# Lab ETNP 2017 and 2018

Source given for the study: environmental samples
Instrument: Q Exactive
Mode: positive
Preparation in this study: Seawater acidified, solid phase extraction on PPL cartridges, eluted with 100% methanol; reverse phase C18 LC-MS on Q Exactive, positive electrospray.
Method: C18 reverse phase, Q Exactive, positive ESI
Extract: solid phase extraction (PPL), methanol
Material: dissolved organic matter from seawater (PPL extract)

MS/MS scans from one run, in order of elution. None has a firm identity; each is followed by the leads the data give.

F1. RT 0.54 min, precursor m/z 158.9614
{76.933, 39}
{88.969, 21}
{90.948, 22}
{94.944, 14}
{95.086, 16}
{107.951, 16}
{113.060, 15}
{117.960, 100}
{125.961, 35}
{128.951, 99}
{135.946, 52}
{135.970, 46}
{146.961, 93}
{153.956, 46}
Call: Likely inorganic or metal-containing ion. Confidence 0.80.

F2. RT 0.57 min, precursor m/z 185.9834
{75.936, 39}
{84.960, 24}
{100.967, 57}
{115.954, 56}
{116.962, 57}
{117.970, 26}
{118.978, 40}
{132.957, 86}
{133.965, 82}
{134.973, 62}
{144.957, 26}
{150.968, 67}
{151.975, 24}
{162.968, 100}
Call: Likely inorganic or metal-containing ion. Confidence 0.80.

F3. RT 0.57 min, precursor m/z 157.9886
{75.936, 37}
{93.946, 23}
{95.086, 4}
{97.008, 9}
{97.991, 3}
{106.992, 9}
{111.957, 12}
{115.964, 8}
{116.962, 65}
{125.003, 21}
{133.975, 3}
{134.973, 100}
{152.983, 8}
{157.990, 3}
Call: Likely inorganic or metal-containing ion. Confidence 0.80.

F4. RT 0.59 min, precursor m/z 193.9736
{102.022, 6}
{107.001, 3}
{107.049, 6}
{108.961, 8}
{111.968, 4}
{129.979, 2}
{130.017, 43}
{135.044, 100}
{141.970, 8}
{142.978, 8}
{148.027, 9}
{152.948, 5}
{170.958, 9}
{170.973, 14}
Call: Likely inorganic or metal-containing ion. A better scan would help confirm this. Confidence 0.78.

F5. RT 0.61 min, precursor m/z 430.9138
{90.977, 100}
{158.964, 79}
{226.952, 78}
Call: Probably not a sample metabolite as such: salt cluster ion, C6H6O12Na7+. Confidence 0.84.

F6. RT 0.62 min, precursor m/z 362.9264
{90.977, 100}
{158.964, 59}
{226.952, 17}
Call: Probably not a sample metabolite as such: salt cluster ion, C5H5O10Na6+. Confidence 0.94.

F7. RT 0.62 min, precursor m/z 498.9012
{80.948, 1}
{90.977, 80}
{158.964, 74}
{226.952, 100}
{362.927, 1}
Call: Probably not a sample metabolite as such: salt cluster ion, C7H3O10F6Na6+. Confidence 0.96.

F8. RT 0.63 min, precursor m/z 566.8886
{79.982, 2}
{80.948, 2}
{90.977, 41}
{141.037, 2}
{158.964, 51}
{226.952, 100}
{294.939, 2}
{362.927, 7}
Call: Likely inorganic or metal-containing ion. Confidence 0.80.
